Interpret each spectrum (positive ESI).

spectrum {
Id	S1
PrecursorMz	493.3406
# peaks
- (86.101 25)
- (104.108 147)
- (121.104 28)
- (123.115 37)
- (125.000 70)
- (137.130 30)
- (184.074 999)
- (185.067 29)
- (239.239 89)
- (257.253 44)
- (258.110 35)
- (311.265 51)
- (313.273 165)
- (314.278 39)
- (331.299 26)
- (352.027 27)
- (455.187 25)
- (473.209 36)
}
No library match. No formula scored well. Mass differences fit C6H12O6 to 313.273. Low-mass fragments fit 104.108 C5H14NO+. Eluted at 6.7 min.

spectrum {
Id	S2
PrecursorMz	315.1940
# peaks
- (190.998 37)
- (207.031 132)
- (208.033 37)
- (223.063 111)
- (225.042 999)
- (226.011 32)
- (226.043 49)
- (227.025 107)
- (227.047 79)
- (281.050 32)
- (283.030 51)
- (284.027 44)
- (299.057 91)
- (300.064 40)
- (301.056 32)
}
Likely siloxane background ion. Estimated probability 0.95. Eluted at 6.8 min.

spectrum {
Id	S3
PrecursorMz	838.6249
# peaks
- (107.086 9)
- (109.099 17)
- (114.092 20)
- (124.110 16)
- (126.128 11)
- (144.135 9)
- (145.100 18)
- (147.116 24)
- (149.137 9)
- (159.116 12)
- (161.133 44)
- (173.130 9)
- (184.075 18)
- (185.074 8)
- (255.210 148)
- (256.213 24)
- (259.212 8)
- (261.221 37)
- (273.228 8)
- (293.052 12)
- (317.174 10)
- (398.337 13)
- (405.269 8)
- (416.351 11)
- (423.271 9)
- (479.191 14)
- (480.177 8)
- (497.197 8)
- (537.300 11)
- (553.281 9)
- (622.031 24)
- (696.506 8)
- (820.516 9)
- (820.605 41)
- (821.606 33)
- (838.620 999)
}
Best ion formula, uncertain: C51H84NO8+. Estimated probability 0.53. Eluted at 6.8 min.
Ranked candidates for C51H83NO8 [M+H]+: 0.12 CCC=CCC=CCC=CCCCCCCCC(=O)OCC1OC(OC2CCC3(C)C(CCC4C3CCC3(C)C4CC4OC5(CCC(C)CN5)C(C)C43)C2)C(O)C(O)C1O (in silico); 0.88 not listed
Assigned peaks: 107.086 C8H11+; 126.128 C8H16N+; 145.100 C11H13+; 147.116 C11H15+; 159.116 C12H15+; 161.133 C12H17+; 184.075 C12H10NO+; 255.210 C19H27+; 261.221 C18H29O+; 317.174 C19H25O4+; 416.351 C27H46NO2+; 423.271 C24H39O6+; 820.605 C51H82NO7+; 838.620 C51H84NO8+ precursor

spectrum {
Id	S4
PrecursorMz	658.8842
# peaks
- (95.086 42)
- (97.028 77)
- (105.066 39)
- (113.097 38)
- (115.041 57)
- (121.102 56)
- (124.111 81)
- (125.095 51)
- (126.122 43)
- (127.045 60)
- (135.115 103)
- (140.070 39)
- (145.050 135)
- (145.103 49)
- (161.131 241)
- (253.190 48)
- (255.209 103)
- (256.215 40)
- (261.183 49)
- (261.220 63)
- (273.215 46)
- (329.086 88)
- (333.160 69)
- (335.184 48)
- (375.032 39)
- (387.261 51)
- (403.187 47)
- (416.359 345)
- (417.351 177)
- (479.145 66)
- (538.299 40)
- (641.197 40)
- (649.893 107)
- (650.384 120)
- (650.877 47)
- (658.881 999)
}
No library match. No formula scored well. Low-mass fragments fit 124.111 C8H14N+, 105.066 C3H9N2O2+, 95.086 C7H11+. Eluted at 6.8 min.

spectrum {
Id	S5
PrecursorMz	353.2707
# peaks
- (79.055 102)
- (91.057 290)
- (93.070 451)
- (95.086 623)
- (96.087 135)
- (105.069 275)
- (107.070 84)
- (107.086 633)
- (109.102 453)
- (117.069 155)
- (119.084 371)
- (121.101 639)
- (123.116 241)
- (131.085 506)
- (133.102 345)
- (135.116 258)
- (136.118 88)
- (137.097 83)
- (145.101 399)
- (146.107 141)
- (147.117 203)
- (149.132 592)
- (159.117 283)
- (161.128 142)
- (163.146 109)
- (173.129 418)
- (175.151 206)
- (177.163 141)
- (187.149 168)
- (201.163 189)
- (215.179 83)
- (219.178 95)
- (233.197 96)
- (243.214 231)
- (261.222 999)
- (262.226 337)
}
Likely the lipid MG 18:3 (C21H36O4, [M+H]+). Estimated probability 0.89. Eluted at 6.8 min.
Assigned peaks: 79.055 C6H7+; 93.070 C7H9+; 95.086 C7H11+; 105.069 C8H9+; 107.070 C4H11O3+; 107.086 C8H11+; 109.102 C8H13+; 117.069 C9H9+; 121.101 C9H13+; 123.116 C9H15+; 131.085 C10H11+; 135.116 C10H15+; 145.101 C11H13+; 147.117 C11H15+; 149.132 C11H17+; 159.117 C12H15+; 177.163 C13H21+; 187.149 C14H19+; 261.222 C18H29O+

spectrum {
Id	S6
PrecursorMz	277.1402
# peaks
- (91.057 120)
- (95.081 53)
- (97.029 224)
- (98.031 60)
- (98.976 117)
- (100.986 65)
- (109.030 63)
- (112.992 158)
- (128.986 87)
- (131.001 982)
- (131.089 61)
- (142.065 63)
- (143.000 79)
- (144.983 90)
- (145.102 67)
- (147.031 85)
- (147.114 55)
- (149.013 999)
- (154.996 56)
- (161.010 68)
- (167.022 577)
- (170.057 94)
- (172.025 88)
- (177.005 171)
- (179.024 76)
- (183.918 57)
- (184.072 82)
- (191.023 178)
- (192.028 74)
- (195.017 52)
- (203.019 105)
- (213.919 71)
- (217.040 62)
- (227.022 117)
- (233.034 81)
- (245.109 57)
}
Reads as calcium adduct ion (CaC11H27NO2S+). Estimated probability 0.58. Eluted at 6.8 min.

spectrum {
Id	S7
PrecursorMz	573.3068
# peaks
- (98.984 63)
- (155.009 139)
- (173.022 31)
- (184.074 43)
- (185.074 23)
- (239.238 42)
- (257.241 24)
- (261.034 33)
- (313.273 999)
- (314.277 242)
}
Likely the lipid LPI 16:0 (C25H49O12P, [M+H]+). Estimated probability 0.89. Eluted at 6.9 min.
Assigned peaks: 98.984 H4O4P+; 239.238 C16H31O+; 313.273 C19H37O3+

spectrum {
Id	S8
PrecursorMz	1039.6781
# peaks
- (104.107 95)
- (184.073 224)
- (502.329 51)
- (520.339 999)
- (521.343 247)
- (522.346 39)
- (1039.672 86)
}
Best ion formula, uncertain: C52H101N2O14P2+. A better scan would help confirm this. Much of the strong signal is not assigned to this ion. Eluted at 6.9 min.

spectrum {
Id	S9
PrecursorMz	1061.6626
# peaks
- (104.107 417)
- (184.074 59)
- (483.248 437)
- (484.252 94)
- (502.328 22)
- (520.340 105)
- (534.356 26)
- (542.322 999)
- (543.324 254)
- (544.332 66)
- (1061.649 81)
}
Best ion formula, uncertain: C52H100N2NaO14P2+. Much of the strong signal is not assigned to this ion. Eluted at 6.9 min.

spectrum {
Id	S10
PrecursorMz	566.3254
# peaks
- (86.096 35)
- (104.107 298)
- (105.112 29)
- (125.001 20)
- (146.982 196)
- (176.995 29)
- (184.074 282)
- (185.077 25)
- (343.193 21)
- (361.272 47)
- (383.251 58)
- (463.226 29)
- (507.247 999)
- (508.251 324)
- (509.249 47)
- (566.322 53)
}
Likely the lipid LPC 20:4 (C28H50NO7P, [M+Na]+). Estimated probability 0.85. Eluted at 6.9 min.
Assigned peaks: 104.107 C5H14NO+; 146.982 C2H5NaO4P+; 507.247 C25H41NaO7P+; 566.322 C28H50NNaO7P+ precursor

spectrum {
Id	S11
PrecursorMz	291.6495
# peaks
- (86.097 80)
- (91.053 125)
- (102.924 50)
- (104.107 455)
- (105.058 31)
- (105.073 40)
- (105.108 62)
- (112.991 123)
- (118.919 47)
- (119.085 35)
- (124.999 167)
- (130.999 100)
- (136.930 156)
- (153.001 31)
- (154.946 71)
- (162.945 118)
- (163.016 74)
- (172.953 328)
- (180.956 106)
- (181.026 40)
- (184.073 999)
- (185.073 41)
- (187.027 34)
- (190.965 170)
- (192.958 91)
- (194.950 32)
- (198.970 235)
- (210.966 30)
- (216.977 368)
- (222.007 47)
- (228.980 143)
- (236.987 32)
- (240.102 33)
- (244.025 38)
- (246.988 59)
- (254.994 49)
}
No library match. No formula scored well. Low-mass fragments fit 91.053 C7H7+, 86.097 C5H12N+. Eluted at 7.0 min.

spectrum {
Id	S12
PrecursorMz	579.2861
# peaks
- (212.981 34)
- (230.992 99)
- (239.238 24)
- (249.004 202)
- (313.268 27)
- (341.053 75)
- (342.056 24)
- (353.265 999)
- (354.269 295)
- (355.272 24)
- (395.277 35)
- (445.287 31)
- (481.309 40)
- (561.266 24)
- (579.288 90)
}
Tentatively the lipid SQMG 16:0 (C25H48O11S, [M+Na]+). Estimated probability 0.60. Eluted at 7.2 min.
Assigned peaks: 249.004 C6H10NaO7S+; 341.053 C11H17O10S+; 353.265 C19H38NaO4+

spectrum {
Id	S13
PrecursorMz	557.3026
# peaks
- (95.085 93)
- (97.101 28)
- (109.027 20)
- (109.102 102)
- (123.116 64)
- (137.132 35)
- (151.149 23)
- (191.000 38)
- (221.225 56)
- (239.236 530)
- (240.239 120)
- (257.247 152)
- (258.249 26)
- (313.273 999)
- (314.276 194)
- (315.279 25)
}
Tentatively the lipid SQMG 16:0 (C25H48O11S, [M+H]+). Estimated probability 0.66. Eluted at 7.3 min.
Assigned peaks: 95.085 C7H11+; 109.102 C8H13+; 123.116 C9H15+; 221.225 C16H29+; 239.236 C16H31O+; 257.247 C16H33O2+; 313.273 C19H37O3+

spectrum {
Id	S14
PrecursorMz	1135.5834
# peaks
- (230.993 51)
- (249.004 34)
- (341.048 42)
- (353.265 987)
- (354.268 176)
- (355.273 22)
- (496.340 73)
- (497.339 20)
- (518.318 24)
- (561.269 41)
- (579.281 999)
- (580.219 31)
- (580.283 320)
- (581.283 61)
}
Best ion formula, uncertain: C50H96NaO22S2+. Much of the strong signal is not assigned to this ion. Eluted at 7.3 min.

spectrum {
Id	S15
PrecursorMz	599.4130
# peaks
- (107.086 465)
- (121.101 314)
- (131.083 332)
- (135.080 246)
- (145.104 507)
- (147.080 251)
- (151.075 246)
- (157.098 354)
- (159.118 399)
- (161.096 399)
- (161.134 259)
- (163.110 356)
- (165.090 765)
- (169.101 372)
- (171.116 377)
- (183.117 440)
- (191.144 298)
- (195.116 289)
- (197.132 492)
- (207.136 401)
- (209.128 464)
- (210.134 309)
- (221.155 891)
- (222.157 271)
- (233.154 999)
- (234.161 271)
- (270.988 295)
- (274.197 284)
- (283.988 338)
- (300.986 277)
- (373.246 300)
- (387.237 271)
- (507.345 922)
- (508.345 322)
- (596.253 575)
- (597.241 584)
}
Ion formula C40H55O4+; adduct and structure open. Eluted at 7.4 min.

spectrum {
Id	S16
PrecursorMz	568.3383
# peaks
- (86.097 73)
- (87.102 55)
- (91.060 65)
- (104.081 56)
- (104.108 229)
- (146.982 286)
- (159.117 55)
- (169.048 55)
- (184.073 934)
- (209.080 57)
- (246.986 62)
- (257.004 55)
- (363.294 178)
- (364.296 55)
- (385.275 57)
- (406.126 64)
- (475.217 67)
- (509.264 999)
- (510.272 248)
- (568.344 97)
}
Best ion formula, uncertain: C28H52NNaO7P+. Estimated probability 0.77. Eluted at 7.4 min.
Assigned peaks: 86.097 C5H12N+; 146.982 C2H5NaO4P+; 159.117 C12H15+; 209.080 C11H13O4+; 363.294 C26H37N+•; 385.275 C25H37O3+; 509.264 C25H43NaO7P+; 510.272 C25H44NaO7P+•

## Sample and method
Organism or sample type: Homo sapiens and Solanum lycopersicum mixture
Acquired on: maXis
Preparation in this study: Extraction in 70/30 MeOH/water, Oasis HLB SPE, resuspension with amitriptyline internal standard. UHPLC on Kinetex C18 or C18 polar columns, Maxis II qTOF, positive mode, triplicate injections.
This injection: material: mixture of human serum (NIST SRM 1950), human fecal extracts and tomato seedling extract; serum percent: 50; extract: 70/30 methanol/water, SPE Oasis HLB
Title: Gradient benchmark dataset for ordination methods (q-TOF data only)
